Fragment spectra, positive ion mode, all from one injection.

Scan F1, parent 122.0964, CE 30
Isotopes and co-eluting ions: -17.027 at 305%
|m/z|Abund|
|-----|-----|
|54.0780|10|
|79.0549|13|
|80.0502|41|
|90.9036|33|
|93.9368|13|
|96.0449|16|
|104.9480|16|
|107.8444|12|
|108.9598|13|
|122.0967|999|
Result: Ion formula probably C8H12N+. It comes off at 1020 s.

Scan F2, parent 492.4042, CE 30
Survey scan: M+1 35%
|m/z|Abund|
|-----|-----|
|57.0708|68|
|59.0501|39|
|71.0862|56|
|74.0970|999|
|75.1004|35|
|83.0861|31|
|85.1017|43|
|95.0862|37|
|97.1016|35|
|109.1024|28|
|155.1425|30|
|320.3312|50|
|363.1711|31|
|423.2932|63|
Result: Ion formula probably C30H54NO4+. It comes off at 1021 s.
Peak formulas, by exact mass: 85.1017: C6H13+; 71.0862: C5H11+; 57.0708: C4H9+

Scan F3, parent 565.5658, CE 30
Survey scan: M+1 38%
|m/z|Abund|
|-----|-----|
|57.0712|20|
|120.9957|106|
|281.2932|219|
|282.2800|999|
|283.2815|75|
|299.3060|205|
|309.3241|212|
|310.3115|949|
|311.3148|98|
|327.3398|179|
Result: [M+H]+ of C36H72N2O2; probably N-[2-(hexadecanoylamino)ethyl]octadecanamide, CCCCCCCCCCCCCCCCCC(=O)NCCNC(=O)CCCCCCCCCCCCCCC or a near isomer. Likely class: Fatty Acyls. It comes off at 1021 s.
Peak formulas, by exact mass: 310.3115: C20H40NO+; 299.3060: C18H39N2O+; 282.2800: C18H36NO+
Candidates for C36H72N2O2 [M+H]+, with the chance of each: 0.73 N-[2-(hexadecanoylamino)ethyl]octadecanamide, CCCCCCCCCCCCCCCCCC(=O)NCCNC(=O)CCCCCCCCCCCCCCC; 0.27 something else

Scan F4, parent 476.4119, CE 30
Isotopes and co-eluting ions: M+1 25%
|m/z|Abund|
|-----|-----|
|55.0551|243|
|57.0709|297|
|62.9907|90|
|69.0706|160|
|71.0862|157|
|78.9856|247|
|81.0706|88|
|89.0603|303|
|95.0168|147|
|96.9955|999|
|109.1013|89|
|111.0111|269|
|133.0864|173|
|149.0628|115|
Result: By mass alone: 133.0864 C6H13O3+, 109.1013 C8H13+, 89.0603 C4H9O2+, 81.0706 C6H9+, 71.0862 C5H11+, 69.0706 C5H9+. Often a marker: 133.0864 (polyethylene glycol unit), 89.0603 (polyethylene glycol unit); isomers are possible. Formula: undetermined. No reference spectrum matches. It comes off at 1021 s.

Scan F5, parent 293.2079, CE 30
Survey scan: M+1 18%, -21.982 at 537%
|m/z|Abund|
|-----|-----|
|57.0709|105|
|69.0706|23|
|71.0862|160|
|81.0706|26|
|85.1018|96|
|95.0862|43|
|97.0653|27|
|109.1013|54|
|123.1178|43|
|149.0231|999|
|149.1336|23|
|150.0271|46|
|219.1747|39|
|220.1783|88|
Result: Composition C16H30NaO3+; not identified further. This ion alone may not settle the call. It comes off at 1021 s.

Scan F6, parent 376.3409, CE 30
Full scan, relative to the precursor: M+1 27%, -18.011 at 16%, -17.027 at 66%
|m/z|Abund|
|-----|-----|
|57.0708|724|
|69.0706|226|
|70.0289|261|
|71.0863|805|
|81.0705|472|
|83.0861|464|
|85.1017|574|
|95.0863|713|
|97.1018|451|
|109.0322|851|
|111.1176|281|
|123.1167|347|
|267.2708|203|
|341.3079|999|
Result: Composition C21H46NO4+; not identified further. It comes off at 1022 s.
Peak formulas, by exact mass: 123.1167: C9H15+; 111.1176: C8H15+; 97.1018: C7H13+; 95.0863: C7H11+; 85.1017: C6H13+; 83.0861: C6H11+; 81.0705: C6H9+; 71.0863: C5H11+; 69.0706: C5H9+; 57.0708: C4H9+

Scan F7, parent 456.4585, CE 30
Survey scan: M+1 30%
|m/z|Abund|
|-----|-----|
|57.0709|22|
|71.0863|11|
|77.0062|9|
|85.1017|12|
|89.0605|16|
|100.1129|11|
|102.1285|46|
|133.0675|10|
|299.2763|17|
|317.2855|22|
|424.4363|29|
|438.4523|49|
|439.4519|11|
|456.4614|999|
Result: By mass alone: 102.1285 C6H16N+, 100.1129 C6H14N+, 89.0605 C4H9O2+, 85.1017 C6H13+, 71.0863 C5H11+. Often a marker: 89.0605 (polyethylene glycol unit); isomers are possible. Formula: undetermined. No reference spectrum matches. It comes off at 1022 s.

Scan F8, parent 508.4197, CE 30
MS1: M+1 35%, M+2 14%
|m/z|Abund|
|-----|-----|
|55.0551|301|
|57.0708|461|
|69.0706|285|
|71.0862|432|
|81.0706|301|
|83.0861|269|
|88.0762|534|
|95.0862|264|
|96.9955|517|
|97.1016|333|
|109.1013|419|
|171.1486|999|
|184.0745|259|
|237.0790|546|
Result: By mass alone: 109.1013 C8H13+, 97.1016 C7H13+, 95.0862 C7H11+, 88.0762 C4H10NO+, 83.0861 C6H11+, 81.0706 C6H9+, 71.0862 C5H11+, 69.0706 C5H9+. Formula: undetermined. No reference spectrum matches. It comes off at 1022 s.

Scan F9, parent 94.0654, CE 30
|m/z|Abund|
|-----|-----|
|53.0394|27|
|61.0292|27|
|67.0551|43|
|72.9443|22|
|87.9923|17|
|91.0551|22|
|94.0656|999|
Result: Ion formula probably C6H8N+. It comes off at 1022 s.

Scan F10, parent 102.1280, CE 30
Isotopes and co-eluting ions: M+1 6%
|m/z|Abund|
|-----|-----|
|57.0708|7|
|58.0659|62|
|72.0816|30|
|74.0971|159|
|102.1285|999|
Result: [M+H]+ of C6H15N, probably Triethylamine, CCN(CC)CC. It comes off at 1023 s.
Peak formulas, by exact mass: 102.1285: C6H16N+ precursor; 74.0971: C4H12N+ (C2H4 lost); 72.0816: C4H10N+ (C2H6 lost); 58.0659: C3H8N+ (C3H8 lost); 57.0708: C4H9+ (C2H7N lost)
Candidates for C6H15N [M+H]+, with the chance of each: 0.78 Triethylamine, CCN(CC)CC; 0.22 something else

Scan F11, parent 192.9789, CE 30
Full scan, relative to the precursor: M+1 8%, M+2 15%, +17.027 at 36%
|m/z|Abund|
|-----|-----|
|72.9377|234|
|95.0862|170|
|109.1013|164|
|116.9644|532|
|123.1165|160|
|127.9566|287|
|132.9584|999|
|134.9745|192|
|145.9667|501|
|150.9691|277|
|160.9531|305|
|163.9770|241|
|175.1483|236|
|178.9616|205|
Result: Likely inorganic or metal-containing ion. It comes off at 1023 s.

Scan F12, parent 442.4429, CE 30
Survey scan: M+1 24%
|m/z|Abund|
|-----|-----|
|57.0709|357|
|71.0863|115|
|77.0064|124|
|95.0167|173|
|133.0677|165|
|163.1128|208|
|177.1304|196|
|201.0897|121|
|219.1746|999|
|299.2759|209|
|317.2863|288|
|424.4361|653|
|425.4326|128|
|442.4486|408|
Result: By mass alone: 163.1128 C11H15O+, 71.0863 C5H11+. Formula: undetermined. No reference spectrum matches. It comes off at 1023 s.

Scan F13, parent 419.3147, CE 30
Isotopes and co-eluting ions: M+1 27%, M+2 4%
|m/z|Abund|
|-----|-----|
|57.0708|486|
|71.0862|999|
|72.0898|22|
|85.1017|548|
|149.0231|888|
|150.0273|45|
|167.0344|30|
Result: By mass alone: 85.1017 C6H13+, 71.0862 C5H11+. Formula: undetermined. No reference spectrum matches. It comes off at 1024 s.

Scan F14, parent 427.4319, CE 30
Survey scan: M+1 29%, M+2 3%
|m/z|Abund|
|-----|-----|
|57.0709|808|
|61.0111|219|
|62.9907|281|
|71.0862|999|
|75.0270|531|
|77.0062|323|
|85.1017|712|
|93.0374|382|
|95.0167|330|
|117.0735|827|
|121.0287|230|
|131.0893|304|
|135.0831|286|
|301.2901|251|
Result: By mass alone: 85.1017 C6H13+, 71.0862 C5H11+. Formula: undetermined. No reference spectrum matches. It comes off at 1025 s.

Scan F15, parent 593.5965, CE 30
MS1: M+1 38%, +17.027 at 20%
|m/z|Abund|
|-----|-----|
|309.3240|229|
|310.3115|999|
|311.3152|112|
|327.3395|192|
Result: [M+H]+ of C38H76N2O2; probably CCCCCCCCCCCCCCCCCC(=O)NCCNC(=O)CCCCCCCCCCCCCCCCC or a near isomer. It comes off at 1026 s.
Peak formulas, by exact mass: 310.3115: C20H40NO+
Candidates for C38H76N2O2 [M+H]+, with the chance of each: 0.75 CCCCCCCCCCCCCCCCCC(=O)NCCNC(=O)CCCCCCCCCCCCCCCCC; 0.25 something else

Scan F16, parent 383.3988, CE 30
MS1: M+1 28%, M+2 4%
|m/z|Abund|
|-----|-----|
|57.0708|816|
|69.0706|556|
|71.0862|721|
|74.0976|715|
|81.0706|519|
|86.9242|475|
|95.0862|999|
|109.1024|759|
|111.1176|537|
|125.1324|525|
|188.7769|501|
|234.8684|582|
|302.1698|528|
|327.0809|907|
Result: Ion formula probably C24H51N2O+. A better scan would help confirm this. It comes off at 1026 s.
Peak formulas, by exact mass: 125.1324: C9H17+; 111.1176: C8H15+; 109.1024: C8H13+; 95.0862: C7H11+; 81.0706: C6H9+; 74.0976: C4H12N+; 71.0862: C5H11+; 69.0706: C5H9+; 57.0708: C4H9+

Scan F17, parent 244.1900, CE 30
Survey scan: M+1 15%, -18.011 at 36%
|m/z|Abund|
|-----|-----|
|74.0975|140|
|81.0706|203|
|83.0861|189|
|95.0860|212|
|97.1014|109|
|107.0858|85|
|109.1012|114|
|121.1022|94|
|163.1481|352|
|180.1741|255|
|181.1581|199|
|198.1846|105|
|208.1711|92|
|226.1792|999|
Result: Likely formula C13H25NO3 ([M+H]+, ion C13H26NO3+). It comes off at 1026 s.

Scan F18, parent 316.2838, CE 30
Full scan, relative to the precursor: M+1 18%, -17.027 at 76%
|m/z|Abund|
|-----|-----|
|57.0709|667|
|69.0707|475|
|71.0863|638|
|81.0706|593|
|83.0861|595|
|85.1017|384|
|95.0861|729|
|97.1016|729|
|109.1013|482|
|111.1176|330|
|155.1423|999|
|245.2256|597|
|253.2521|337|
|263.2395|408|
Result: Likely formula C18H34O3 ([M+NH4]+, ion C18H38NO3+). It comes off at 1027 s.
Peak formulas, by exact mass: 111.1176: C8H15+; 109.1013: C8H13+; 97.1016: C7H13+; 95.0861: C7H11+; 85.1017: C6H13+; 83.0861: C6H11+; 81.0706: C6H9+; 71.0863: C5H11+; 69.0707: C5H9+; 57.0709: C4H9+

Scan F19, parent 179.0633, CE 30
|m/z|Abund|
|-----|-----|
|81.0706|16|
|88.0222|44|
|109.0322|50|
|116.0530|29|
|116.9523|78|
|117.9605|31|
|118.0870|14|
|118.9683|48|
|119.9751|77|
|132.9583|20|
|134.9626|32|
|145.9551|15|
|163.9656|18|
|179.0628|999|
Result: By mass alone: 118.0870 C5H12NO2+. Formula: undetermined. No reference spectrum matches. It comes off at 1027 s.

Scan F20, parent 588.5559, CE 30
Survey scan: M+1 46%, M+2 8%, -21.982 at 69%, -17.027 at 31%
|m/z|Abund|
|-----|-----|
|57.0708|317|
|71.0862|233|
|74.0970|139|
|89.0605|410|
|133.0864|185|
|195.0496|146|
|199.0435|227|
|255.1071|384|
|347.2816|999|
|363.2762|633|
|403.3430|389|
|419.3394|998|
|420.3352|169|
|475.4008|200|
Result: By mass alone: 133.0864 C6H13O3+, 89.0605 C4H9O2+, 74.0970 C4H12N+, 71.0862 C5H11+. Often a marker: 133.0864 (polyethylene glycol unit), 89.0605 (polyethylene glycol unit); isomers are possible. Formula: undetermined. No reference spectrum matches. It comes off at 1028 s.

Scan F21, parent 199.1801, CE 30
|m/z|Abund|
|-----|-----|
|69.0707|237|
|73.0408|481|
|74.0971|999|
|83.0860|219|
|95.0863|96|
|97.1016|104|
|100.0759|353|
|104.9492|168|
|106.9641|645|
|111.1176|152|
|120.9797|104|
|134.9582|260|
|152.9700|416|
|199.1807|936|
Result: Likely formula C11H22N2O ([M+H]+, ion C11H23N2O+). It comes off at 1029 s.
Peak formulas, by exact mass: 199.1807: C11H23N2O+ precursor; 111.1176: C8H15+ (C3H8N2O lost); 100.0759: C5H10NO+ (C6H13N lost); 97.1016: C7H13+; 95.0863: C7H11+; 83.0860: C6H11+; 74.0971: C4H12N+; 73.0408: C2H5N2O+; 69.0707: C5H9+
Candidates for C11H22N2O [M+H]+, with the chance of each: 0.10 3-cyclohexyl-1,1-diethylurea, CCN(CC)C(=O)NC1CCCCC1; 0.90 something else

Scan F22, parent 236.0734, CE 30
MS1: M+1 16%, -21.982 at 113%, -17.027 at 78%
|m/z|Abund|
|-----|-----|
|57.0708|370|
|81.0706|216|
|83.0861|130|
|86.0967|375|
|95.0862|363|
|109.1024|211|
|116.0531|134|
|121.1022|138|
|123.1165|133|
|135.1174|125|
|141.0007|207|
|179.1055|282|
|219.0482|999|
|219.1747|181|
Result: Ion formula probably C12H14NO2S+. It comes off at 1029 s.
Peak formulas, by exact mass: 219.0482: C12H11O2S+ (NH3 lost); 141.0007: C6H5O2S+ (C6H9N lost); 121.1022: C9H13+; 95.0862: C7H11+; 83.0861: C6H11+; 81.0706: C6H9+; 57.0708: C4H9+
Candidates for C12H10O2S [M+NH4]+, with the chance of each: 0.48 Diphenylsulfone, O=S(=O)(c1ccccc1)c1ccccc1; 0.52 something else

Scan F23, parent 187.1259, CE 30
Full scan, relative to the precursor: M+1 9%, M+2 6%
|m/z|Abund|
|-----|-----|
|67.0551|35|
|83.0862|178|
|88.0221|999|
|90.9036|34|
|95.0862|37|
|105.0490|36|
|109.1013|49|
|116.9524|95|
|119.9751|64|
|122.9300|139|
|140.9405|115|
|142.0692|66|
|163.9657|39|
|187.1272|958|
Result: Tentatively 3-cyclohexyl-1,1-dimethylthiourea, CN(C)C(=S)NC1CCCCC1 (C9H18N2S, [M+H]+). It comes off at 1029 s.
Peak formulas, by exact mass: 187.1272: C9H19N2S+ precursor; 142.0692: C7H12NS+ (C2H7N lost); 109.1013: C8H13+ (CH6N2S lost); 88.0221: C3H6NS+ (C6H13N lost); 83.0862: C6H11+
Candidates for C9H18N2S [M+H]+, with the chance of each: 0.62 3-cyclohexyl-1,1-dimethylthiourea, CN(C)C(=S)NC1CCCCC1; 0.38 something else

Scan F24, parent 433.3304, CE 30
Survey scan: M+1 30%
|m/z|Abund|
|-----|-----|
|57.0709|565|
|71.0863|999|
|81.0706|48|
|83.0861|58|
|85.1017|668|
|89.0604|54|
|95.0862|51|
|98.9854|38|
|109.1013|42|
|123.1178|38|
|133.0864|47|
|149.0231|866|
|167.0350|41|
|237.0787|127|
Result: Likely formula C27H44O4 ([M+H]+, ion C27H45O4+). Likely class: Benzene and substituted derivatives. It comes off at 1030 s.
Peak formulas, by exact mass: 167.0350: C8H7O4+; 149.0231: C8H5O3+; 109.1013: C8H13+; 95.0862: C7H11+; 85.1017: C6H13+; 83.0861: C6H11+; 81.0706: C6H9+; 71.0863: C5H11+; 57.0709: C4H9+
Candidates for C27H44O4 [M+H]+, with the chance of each: 0.14 CC(C)CCCCCCCOC(=O)c1ccccc1C(=O)OCCCCCCC(C)C; 0.09 2-O-decyl 1-O-nonyl benzene-1,2-dicarboxylate, CCCCCCCCCCOC(=O)c1ccccc1C(=O)OCCCCCCCCC; 0.77 something else

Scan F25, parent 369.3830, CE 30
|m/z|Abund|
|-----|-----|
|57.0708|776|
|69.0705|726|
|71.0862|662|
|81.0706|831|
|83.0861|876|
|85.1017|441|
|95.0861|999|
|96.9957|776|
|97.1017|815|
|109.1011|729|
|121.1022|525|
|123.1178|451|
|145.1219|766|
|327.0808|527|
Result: Ion formula probably C23H49N2O+. The call may need more than this one scan. It comes off at 1030 s.
Peak formulas, by exact mass: 123.1178: C9H15+; 121.1022: C9H13+; 109.1011: C8H13+; 97.1017: C7H13+; 95.0861: C7H11+; 85.1017: C6H13+; 83.0861: C6H11+; 81.0706: C6H9+; 71.0862: C5H11+; 69.0705: C5H9+; 57.0708: C4H9+

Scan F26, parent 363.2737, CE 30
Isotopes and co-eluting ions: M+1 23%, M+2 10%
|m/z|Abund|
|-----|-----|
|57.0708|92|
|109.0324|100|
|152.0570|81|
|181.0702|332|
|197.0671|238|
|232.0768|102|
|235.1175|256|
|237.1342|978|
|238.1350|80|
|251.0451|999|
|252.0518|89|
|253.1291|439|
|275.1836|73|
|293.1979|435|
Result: Formula: undetermined. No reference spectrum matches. It comes off at 1030 s.

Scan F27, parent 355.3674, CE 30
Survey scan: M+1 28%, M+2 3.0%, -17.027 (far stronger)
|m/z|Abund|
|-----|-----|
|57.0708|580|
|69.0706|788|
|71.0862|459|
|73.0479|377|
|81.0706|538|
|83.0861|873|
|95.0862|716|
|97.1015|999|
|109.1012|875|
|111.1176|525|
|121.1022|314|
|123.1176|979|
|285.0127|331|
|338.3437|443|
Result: A weak lead: FA 22:1 amide, C22H43NO, [M+NH4]+. It comes off at 1030 s.
Peak formulas, by exact mass: 338.3437: C22H44NO+ (NH3 lost); 123.1176: C9H15+; 121.1022: C9H13+; 111.1176: C8H15+; 109.1012: C8H13+; 97.1015: C7H13+; 95.0862: C7H11+; 83.0861: C6H11+; 81.0706: C6H9+; 71.0862: C5H11+; 69.0706: C5H9+; 57.0708: C4H9+

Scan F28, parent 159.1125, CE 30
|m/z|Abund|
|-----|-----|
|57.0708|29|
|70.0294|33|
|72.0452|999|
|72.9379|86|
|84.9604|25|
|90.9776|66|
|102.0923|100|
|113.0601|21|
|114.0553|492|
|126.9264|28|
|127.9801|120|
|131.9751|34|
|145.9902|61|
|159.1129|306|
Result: Tentatively N,N-dimethylmorpholine-4-carboxamide, CN(C)C(=O)N1CCOCC1 (C7H14N2O2, [M+H]+). It comes off at 1030 s.
Peak formulas, by exact mass: 159.1129: C7H15N2O2+ precursor; 114.0553: C5H8NO2+ (C2H7N lost); 102.0923: C5H12NO+ (C2H3NO lost); 72.0452: C3H6NO+ (C4H9NO lost)
Candidates for C7H14N2O2 [M+H]+, with the chance of each: 0.54 N,N-dimethylmorpholine-4-carboxamide, CN(C)C(=O)N1CCOCC1; 0.46 something else

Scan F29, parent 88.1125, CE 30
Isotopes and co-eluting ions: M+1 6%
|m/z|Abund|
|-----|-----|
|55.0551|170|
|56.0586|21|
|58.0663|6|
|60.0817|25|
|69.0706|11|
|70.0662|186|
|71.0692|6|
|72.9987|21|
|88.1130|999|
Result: Losses from the precursor: C2H4 to 60.0817. Formula: undetermined. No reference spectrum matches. It comes off at 1031 s.

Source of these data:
Species: Homo sapiens
Instrument: Agilent 6545 QTOF
Extract: 80% methanol
Material: breast cancer cells
Genotype: KDM2B knockdown (shKDM2B)
Strain: MDA-MB-231
This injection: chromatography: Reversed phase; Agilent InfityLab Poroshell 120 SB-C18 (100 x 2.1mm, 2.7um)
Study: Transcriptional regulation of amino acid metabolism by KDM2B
